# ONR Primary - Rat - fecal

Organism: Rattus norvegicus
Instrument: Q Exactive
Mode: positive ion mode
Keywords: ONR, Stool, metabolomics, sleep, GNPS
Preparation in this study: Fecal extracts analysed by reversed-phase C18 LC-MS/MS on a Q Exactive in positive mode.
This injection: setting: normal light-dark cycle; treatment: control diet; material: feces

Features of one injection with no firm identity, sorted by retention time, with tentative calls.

Scan(title="F1", z="1+", rt_s=129, parent_mz=171.1127, msms=[(55.0548, 5.0, "C4H7+ (C4H8N2O2 lost)"), (72.0447, 22.3, "C3H6NO+ (C5H9NO lost)"), (72.0811, 100.0, "C4H10N+ (C4H5NO2 lost)"), (72.9377, 7.2), (83.0860, 7.2, "C6H11+ (C2H4N2O2 lost)"), (86.0963, 11.5, "C5H12N+ (C3H3NO2 lost)"), (88.9529, 5.7), (89.0710, 34.4, "C3H9N2O+ (C5H6O lost)"), (89.9399, 13.5), (107.9505, 13.0), (125.9611, 19.8), (130.9664, 31.7), (143.1180, 26.8, "C7H15N2O+ (CO lost)"), (148.9771, 77.4)])
-> Ion C8H15N2O2+, likely [M+H]+ of C8H14N2O2; structure open.
Possible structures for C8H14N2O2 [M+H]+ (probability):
2-methyl-5-propan-2-yl-2,5-dihydropyrazine-3,6-diol, CC1N=C(O)C(C(C)C)N=C1O (0.09)
3-(2-methylpropyl)piperazine-2,5-dione, CC(C)CC1NC(=O)CNC1=O (0.04)
not listed (0.87)

Scan(title="F2", z="1+", rt_s=133, parent_mz=328.2216, msms=[(70.0655, 100.0, "C4H8N+"), (72.0810, 34.5, "C4H10N+"), (84.0809, 6.1, "C5H10N+"), (86.0967, 45.7, "C5H12N+"), (89.0598, 20.0), (99.0915, 10.7, "C5H11N2+"), (116.0706, 26.6, "C5H10NO2+"), (120.0808, 37.8, "C8H10N+"), (129.1030, 8.2, "C6H13N2O+ (C10H17NO3 lost)"), (133.0869, 8.9), (183.1495, 19.7, "C10H19N2O+ (C6H11NO3 lost)"), (215.1395, 63.6, "C10H19N2O3+ (C6H11NO lost)"), (228.7953, 5.9), (229.1547, 12.0, "C11H21N2O3+ (C5H9NO lost)")])
-> Ion C16H30N3O4+, likely [M+H]+ of C16H29N3O4; structure open.

Scan(title="F3", z="1+", rt_s=136, parent_mz=475.2776, msms=[(64.0716, 5.4), (70.0656, 9.9, "C4H8N+"), (72.0813, 30.4, "C4H10N+"), (86.0966, 100.0, "C5H12N+"), (102.0554, 6.8, "C4H8NO2+"), (112.9403, 5.4), (129.1030, 7.0, "C6H13N2O+"), (148.0610, 9.6, "C5H10NO4+"), (166.9769, 5.8), (187.1440, 47.0, "C9H19N2O2+"), (215.1400, 23.2, "C10H19N2O3+"), (261.1448, 12.3, "C11H21N2O5+"), (313.1252, 8.1), (464.8229, 6.7)])
-> Ion C21H39N4O8+, likely [M+H]+ of C21H38N4O8; structure open.

Scan(title="F4", z="1+", rt_s=140, parent_mz=362.2100, msms=[(58.0151, 3.9), (70.0657, 5.8, "C4H8N+"), (72.0812, 52.9, "C4H10N+"), (74.0329, 3.6), (86.0966, 100.0, "C5H12N+"), (124.0127, 3.9), (129.1024, 6.8, "C6H13N2O+"), (136.0760, 5.0, "C8H10NO+"), (185.1648, 62.8, "C10H21N2O+ (C6H11NO3S lost)"), (213.1606, 22.0, "C11H21N2O2+ (C5H11NO2S lost)"), (248.1159, 4.8)])
-> Ion C16H32N3O4S+, likely [M+H]+ of C16H31N3O4S; structure open. Class: Polypeptides.
Possible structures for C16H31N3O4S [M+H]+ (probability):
Ile-Val-Met, CCC(C)C(N)C(=O)NC(C(=O)NC(CCSC)C(=O)O)C(C)C (0.19)
Leu-Val-Met, CSCCC(NC(=O)C(NC(=O)C(N)CC(C)C)C(C)C)C(=O)O (0.05)
Val-Ile-Met, CCC(C)C(NC(=O)C(N)C(C)C)C(=O)NC(CCSC)C(=O)O (0.04)
not listed (0.72)

Scan(title="F5", z="1+", rt_s=143, parent_mz=432.2457, msms=[(70.0654, 33.7, "C4H8N+"), (72.0811, 100.0, "C4H10N+"), (86.0967, 87.3, "C5H12N+"), (104.0528, 15.0), (116.0707, 45.8, "C5H10NO2+"), (129.1026, 11.6, "C6H13N2O+"), (158.0814, 17.9, "C7H12NO3+"), (159.1125, 71.5, "C7H15N2O2+"), (173.0917, 13.2, "C7H13N2O3+"), (187.1083, 39.8, "C8H15N2O3+"), (200.1398, 14.2, "C9H18N3O2+"), (201.0877, 33.7, "C8H13N2O4+"), (229.1188, 28.6, "C10H17N2O4+"), (246.1451, 39.7, "C10H20N3O4+ (C8H14N2O3 lost)")])
-> Best ion formula, uncertain: C18H34N5O7+.

Scan(title="F6", z="1+", rt_s=143, parent_mz=227.0847, msms=[(53.0202, 4.1), (70.0657, 4.9, "C4H8N+ (C6H7NO2S lost)"), (80.9428, 4.5), (83.0494, 19.2, "C5H7O+ (C5H8N2OS lost)"), (84.0808, 9.4, "C5H10N+ (C5H5NO2S lost)"), (86.0965, 64.1, "C5H12N+ (C5H3NO2S lost)"), (90.9765, 8.0), (111.0444, 31.2, "C6H7O2+ (C4H8N2S lost)"), (125.0713, 5.3, "C6H9N2O+ (C4H6OS lost)"), (192.0472, 5.0, "C10H10NOS+ (H2O + NH3 lost)"), (209.1291, 30.2), (227.0846, 100.0, "C10H15N2O2S+ precursor")])
-> Ion C10H15N2O2S+, likely [M+H]+ of C10H14N2O2S; structure open. A better scan would help confirm this.

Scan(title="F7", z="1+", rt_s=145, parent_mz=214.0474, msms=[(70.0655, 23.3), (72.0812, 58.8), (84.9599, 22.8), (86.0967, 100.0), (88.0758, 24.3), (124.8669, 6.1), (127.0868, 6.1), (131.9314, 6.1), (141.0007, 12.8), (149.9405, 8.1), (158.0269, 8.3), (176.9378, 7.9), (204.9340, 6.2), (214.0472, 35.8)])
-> Best ion formula, uncertain: C10H9NNaO3+. Another ion of the same compound would help confirm this. Some main peaks are unassigned, so the spectrum may be mixed.

Scan(title="F8", z="1+", rt_s=152, parent_mz=380.1814, msms=[(55.0547, 5.2, "C4H7+"), (70.0657, 24.8, "C4H8N+"), (72.0811, 100.0, "C4H10N+"), (86.0968, 20.0, "C5H12N+"), (120.0807, 35.8, "C8H10N+"), (155.0436, 6.8), (166.0868, 38.0, "C9H12NO2+"), (169.0977, 32.6, "C8H13N2O2+"), (186.1248, 21.7), (187.1082, 27.0, "C8H15N2O3+ (C10H11NO3 lost)"), (215.1033, 31.7, "C9H15N2O4+ (C9H11NO2 lost)"), (235.1071, 6.1, "C12H15N2O3+ (C6H11NO3 lost)"), (268.1273, 8.6), (281.1152, 10.5, "C16H15N3O2+•")])
-> Tentatively Val-Asp-Phe, CC(C)C(N)C(=O)NC(CC(=O)O)C(=O)NC(Cc1ccccc1)C(=O)O or a related isomer (C18H25N3O6, [M+H]+). Class: Polypeptides.
Possible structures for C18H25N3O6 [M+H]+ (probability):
Val-Asp-Phe, CC(C)C(N)C(=O)NC(CC(=O)O)C(=O)NC(Cc1ccccc1)C(=O)O (0.57)
not listed (0.43)

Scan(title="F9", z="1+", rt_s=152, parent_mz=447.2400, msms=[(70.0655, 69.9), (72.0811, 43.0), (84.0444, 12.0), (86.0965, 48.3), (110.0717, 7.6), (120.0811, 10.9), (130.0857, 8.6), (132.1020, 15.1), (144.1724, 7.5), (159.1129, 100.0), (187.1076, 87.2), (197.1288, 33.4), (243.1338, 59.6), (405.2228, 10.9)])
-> By mass alone: 159.1129 C7H15N2O2+, 132.1020 C6H14NO2+, 120.0811 C8H10N+, 86.0965 C5H12N+, 84.0444 C4H6NO+, 72.0811 C4H10N+, 70.0655 C4H8N+. Often a marker: 86.0965 (leucine or isoleucine immonium), 70.0655 (proline immonium); isomers are possible. Formula: undetermined. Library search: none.

Scan(title="F10", z="1+", rt_s=153, parent_mz=323.1607, msms=[(64.9205, 5.9), (70.0656, 16.5, "C4H8N+"), (71.0496, 6.0, "C4H7O+"), (84.0807, 6.0, "C5H10N+"), (86.0966, 12.5, "C5H12N+"), (120.0806, 46.6, "C8H10N+"), (121.8574, 6.1), (124.0758, 100.0, "C7H10NO+ (C9H13NO4 lost)"), (129.1015, 7.3, "C6H13N2O+ (C10H10O4 lost)"), (134.0810, 63.6, "C5H12NO3+ (C11H11NO2 lost)"), (162.0914, 11.9, "C10H12NO+ (C6H11NO4 lost)"), (186.1468, 8.3), (237.9119, 6.6), (271.8215, 6.3)])
-> Best ion formula, uncertain: C16H23N2O5+. Class: Carboxylic acids and derivatives.

Scan(title="F11", z="1+", rt_s=154, parent_mz=368.1605, msms=[(86.0968, 9.7, "C5H12N+"), (120.0808, 32.5, "C8H10N+"), (130.0651, 33.1, "C9H8N+"), (132.0808, 21.6, "C9H10N+"), (136.0759, 23.0, "C8H10NO+"), (144.0810, 24.0, "C10H10N+"), (159.0918, 100.0, "C10H11N2+"), (162.0540, 8.2), (170.0599, 21.9, "C11H8NO+ (C9H14N2O3 lost)"), (191.1179, 10.8, "C11H15N2O+ (C9H7NO3 lost)"), (211.1050, 19.7), (255.1314, 29.0), (324.1897, 23.1), (351.1336, 37.4, "C20H19N2O4+ (NH3 lost)")])
-> [M+H]+ of C20H21N3O4; probably Tryptophyltyrosine, NC(Cc1c[nH]c2ccccc12)C(=O)NC(Cc1ccc(O)cc1)C(=O)O or a near isomer. Class: Carboxylic acids and derivatives.
Possible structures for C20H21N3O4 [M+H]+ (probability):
Tryptophyltyrosine, NC(Cc1c[nH]c2ccccc12)C(=O)NC(Cc1ccc(O)cc1)C(=O)O (0.73)
not listed (0.27)

Scan(title="F12", z="1+", rt_s=157, parent_mz=360.1955, msms=[(69.0701, 2.9), (70.0655, 17.7, "C4H8N+"), (86.0965, 76.6, "C5H12N+"), (87.0999, 6.0), (104.0528, 8.3, "C4H10NS+"), (132.1017, 8.1, "C6H14NO2+"), (141.1021, 15.3, "C7H13N2O+"), (155.1180, 25.6, "C8H15N2O+"), (183.1131, 19.4, "C9H15N2O2+ (C7H15NO2S lost)"), (200.1393, 100.0, "C9H18N3O2+ (C7H12O2S lost)"), (201.1434, 15.6), (228.1347, 13.0, "C10H18N3O3+ (C6H12OS lost)"), (229.1547, 16.9, "C11H21N2O3+ (C5H9NOS lost)"), (325.1761, 2.2)])
-> Tentatively Met-Pro-Ile, CCC(C)C(NC(=O)C1CCCN1C(=O)C(N)CCSC)C(=O)O or a related isomer (C16H29N3O4S, [M+H]+).
Possible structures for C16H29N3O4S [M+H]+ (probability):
Met-Pro-Ile, CCC(C)C(NC(=O)C1CCCN1C(=O)C(N)CCSC)C(=O)O (0.23)
not listed (0.77)

Scan(title="F13", z="1+", rt_s=157, parent_mz=381.2095, msms=[(63.0267, 3.0), (70.0655, 5.5, "C4H8N+"), (72.0813, 8.0, "C4H10N+"), (86.0970, 17.7, "C5H12N+"), (116.8391, 4.0), (120.0813, 4.4, "C8H10N+"), (129.1026, 4.0, "C6H13N2O+"), (153.0543, 3.7, "C8H9O3+"), (155.0430, 50.1, "C4H8N2NaO3+"), (222.1221, 15.7, "C9H17N3NaO2+ (C7H13NO3 lost)"), (230.7737, 4.3), (268.1266, 84.7, "C10H19N3NaO4+ (C6H11NO lost)"), (327.8284, 4.5), (381.2129, 100.0, "C16H30N4NaO5+ precursor")])
-> Ion C16H30N4NaO5+, likely [M+Na]+ of C16H30N4O5; structure open.

Scan(title="F14", z="1+", rt_s=168, parent_mz=464.2525, msms=[(69.0048, 3.2), (70.0655, 3.3, "C4H8N+"), (72.0811, 6.2, "C4H10N+"), (86.0965, 19.6, "C5H12N+"), (104.0530, 3.6), (205.9585, 2.7), (464.2517, 100.0, "C25H35N3NaO4+ precursor")])
-> Ion C25H35N3NaO4+, likely [M+Na]+ of C25H35N3O4; structure open. Another ion of the same compound would help confirm this.

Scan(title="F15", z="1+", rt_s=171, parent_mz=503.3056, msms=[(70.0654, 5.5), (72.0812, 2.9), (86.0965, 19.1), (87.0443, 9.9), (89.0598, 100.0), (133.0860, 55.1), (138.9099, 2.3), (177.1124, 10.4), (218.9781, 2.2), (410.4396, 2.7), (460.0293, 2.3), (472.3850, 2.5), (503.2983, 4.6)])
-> By mass alone: 133.0860 C6H13O3+, 89.0598 C4H9O2+, 87.0443 C4H7O2+, 86.0965 C5H12N+, 70.0654 C4H8N+. Often a marker: 133.0860 (polyethylene glycol unit), 89.0598 (polyethylene glycol unit), 86.0965 (leucine or isoleucine immonium); isomers are possible. Formula: undetermined. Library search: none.

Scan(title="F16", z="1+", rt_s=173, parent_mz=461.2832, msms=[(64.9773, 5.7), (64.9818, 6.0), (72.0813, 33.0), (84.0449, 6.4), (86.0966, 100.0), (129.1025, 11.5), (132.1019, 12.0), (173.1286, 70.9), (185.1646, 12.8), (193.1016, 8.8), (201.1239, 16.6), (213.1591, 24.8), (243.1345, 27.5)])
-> By mass alone: 173.1286 C8H17N2O2+, 132.1019 C6H14NO2+, 129.1025 C6H13N2O+, 86.0966 C5H12N+, 84.0449 C4H6NO+, 72.0813 C4H10N+. Often a marker: 86.0966 (leucine or isoleucine immonium); isomers are possible. Formula: undetermined. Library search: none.

Scan(title="F17", z="1+", rt_s=179, parent_mz=445.3000, msms=[(72.0810, 12.7, "C4H10N+"), (74.0605, 5.0, "C3H8NO+"), (86.0966, 100.0, "C5H12N+"), (101.0708, 5.3, "C4H9N2O+"), (132.1021, 5.1, "C6H14NO2+"), (157.1336, 8.4, "C8H17N2O+"), (173.1282, 35.8, "C8H17N2O2+"), (185.1287, 7.6, "C9H17N2O2+"), (185.1647, 5.3, "C10H21N2O+"), (201.1234, 26.9, "C9H17N2O3+"), (243.1348, 4.3, "C11H19N2O4+"), (245.1858, 19.3, "C12H25N2O3+"), (320.1486, 5.1), (405.2233, 23.9)])
-> Ion C21H41N4O6+, likely [M+H]+ of C21H40N4O6; structure open. A better scan would help confirm this.

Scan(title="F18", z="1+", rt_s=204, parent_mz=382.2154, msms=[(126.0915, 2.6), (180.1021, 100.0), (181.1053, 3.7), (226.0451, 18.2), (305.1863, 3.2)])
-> Candidate ion formulas, none certain: C19H32N3O3S+ 0.55. Top candidate: [M+H]+ of C19H31N3O3S. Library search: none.

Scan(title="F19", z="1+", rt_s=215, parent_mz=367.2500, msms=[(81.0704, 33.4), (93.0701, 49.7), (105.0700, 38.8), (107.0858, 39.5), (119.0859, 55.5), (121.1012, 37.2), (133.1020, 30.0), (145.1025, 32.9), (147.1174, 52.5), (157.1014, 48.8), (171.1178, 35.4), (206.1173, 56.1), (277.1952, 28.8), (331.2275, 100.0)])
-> By mass alone: 157.1014 C12H13+, 147.1174 C11H15+, 133.1020 C10H13+, 121.1012 C9H13+, 119.0859 C9H11+, 107.0858 C8H11+, 105.0700 C8H9+, 93.0701 C7H9+, 81.0704 C6H9+. Formula: undetermined. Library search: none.

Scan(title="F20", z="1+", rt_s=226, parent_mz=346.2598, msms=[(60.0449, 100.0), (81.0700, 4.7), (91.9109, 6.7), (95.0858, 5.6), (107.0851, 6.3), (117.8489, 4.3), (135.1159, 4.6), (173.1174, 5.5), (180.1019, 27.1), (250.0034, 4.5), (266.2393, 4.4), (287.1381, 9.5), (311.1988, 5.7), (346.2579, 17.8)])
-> By mass alone: 173.1174 C9H17O3+, 107.0851 C8H11+, 95.0858 C7H11+, 60.0449 C2H6NO+. Candidate ion formulas, none certain: C18H36NO5+ 0.33. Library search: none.

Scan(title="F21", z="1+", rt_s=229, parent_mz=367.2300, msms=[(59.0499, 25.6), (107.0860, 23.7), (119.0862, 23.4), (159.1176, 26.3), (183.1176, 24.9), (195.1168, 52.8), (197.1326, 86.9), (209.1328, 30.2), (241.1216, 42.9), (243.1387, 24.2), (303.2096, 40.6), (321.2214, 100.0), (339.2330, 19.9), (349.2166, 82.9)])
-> By mass alone: 159.1176 C12H15+, 119.0862 C9H11+, 107.0860 C8H11+, 59.0499 C3H7O+. Formula: undetermined. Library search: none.

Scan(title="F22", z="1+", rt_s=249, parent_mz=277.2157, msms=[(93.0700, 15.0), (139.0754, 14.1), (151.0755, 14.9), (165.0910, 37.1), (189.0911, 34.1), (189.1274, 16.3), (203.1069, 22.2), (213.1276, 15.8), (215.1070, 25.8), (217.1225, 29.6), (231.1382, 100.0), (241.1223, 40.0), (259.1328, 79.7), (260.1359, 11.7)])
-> Ion formula C18H29O2+; adduct and structure open. Some main peaks are unassigned, so the spectrum may be mixed.

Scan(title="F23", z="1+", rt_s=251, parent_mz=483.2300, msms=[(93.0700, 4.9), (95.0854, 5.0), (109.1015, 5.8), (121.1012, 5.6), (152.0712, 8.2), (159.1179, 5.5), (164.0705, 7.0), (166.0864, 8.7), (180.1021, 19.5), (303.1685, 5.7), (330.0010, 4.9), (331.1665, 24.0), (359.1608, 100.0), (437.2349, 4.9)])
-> By mass alone: 152.0712 C8H10NO2+, 121.1012 C9H13+, 109.1015 C8H13+, 95.0854 C7H11+. Formula: undetermined. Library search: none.

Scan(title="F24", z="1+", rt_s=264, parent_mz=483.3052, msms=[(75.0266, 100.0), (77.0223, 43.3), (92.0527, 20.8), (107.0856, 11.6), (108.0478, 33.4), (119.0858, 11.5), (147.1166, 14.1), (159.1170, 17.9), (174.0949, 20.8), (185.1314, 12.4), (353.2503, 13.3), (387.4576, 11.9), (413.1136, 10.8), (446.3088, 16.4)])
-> By mass alone: 159.1170 C12H15+, 147.1166 C11H15+, 119.0858 C9H11+, 107.0856 C8H11+. Formula: undetermined. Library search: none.

Scan(title="F25", z="1+", rt_s=271, parent_mz=297.1841, msms=[(67.0546, 18.8, "C5H7+"), (81.0701, 22.5, "C6H9+"), (95.0856, 29.3, "C7H11+"), (109.1010, 16.2, "C8H13+ (C12H12O2 lost)"), (121.1012, 18.0, "C9H13+ (C11H12O2 lost)"), (159.1172, 15.0, "C12H15+ (C8H10O2 lost)"), (173.1327, 22.6, "C13H17+ (C7H8O2 lost)"), (206.1140, 15.2), (209.1327, 100.0, "C16H17+ (C4H8O2 lost)"), (215.1193, 20.0), (224.1251, 40.1), (233.1301, 29.7), (251.1799, 64.2, "C19H23+ (CH2O2 lost)"), (297.1850, 87.2, "C20H25O2+ precursor")])
-> Best ion formula, uncertain: C20H25O2+.

Scan(title="F26", z="1+", rt_s=281, parent_mz=385.2356, msms=[(95.0858, 23.5, "C7H11+"), (133.1012, 20.4, "C10H13+"), (145.1013, 28.1, "C11H13+"), (147.1168, 22.0, "C11H15+"), (159.1170, 35.5, "C12H15+"), (171.1175, 20.8, "C13H15+"), (173.1326, 21.7, "C13H17+"), (253.1951, 26.3, "C19H25+ (C5H8O4 lost)"), (271.2056, 20.8, "C19H27O+ (C5H6O3 lost)"), (327.2315, 46.5, "C22H31O2+ (C2H2O2 lost)"), (345.2391, 17.0), (367.2264, 17.7, "C24H31O3+ (H2O lost)"), (367.2642, 27.2), (385.2354, 100.0, "C24H33O4+ precursor")])
-> Best ion formula, uncertain: C24H33O4+.
Possible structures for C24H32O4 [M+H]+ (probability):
Resibufogenin, CC12CCC(O)CC1CCC1C2CCC2(C)C(c3ccc(=O)oc3)CC3OC312 (0.10)
not listed (0.90)

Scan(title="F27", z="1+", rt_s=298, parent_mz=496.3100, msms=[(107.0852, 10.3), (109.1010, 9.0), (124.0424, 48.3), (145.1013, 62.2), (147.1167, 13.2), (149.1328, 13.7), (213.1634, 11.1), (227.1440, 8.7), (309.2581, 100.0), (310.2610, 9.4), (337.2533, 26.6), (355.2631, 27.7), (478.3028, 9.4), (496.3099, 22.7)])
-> By mass alone: 149.1328 C11H17+, 147.1167 C11H15+, 145.1013 C11H13+, 109.1010 C8H13+, 107.0852 C8H11+. Formula: undetermined. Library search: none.

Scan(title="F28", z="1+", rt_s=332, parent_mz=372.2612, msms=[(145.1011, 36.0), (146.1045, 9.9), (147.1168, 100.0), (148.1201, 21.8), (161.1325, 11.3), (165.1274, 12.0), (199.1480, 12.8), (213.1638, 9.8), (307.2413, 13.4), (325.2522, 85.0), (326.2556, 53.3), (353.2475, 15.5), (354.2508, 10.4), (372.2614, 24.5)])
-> Mass differences fit H2O to 354.2508, CH2O2 to 326.2556. By mass alone: 165.1274 C11H17O+, 161.1325 C12H17+, 147.1168 C11H15+, 145.1011 C11H13+. Formula: undetermined. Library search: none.

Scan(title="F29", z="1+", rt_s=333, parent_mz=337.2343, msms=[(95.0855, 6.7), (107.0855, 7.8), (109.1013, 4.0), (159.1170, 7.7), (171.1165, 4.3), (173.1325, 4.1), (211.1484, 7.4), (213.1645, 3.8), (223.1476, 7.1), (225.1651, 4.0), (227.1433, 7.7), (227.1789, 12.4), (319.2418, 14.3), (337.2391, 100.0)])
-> By mass alone: 109.1013 C8H13+, 107.0855 C8H11+, 95.0855 C7H11+. Formula: undetermined. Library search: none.
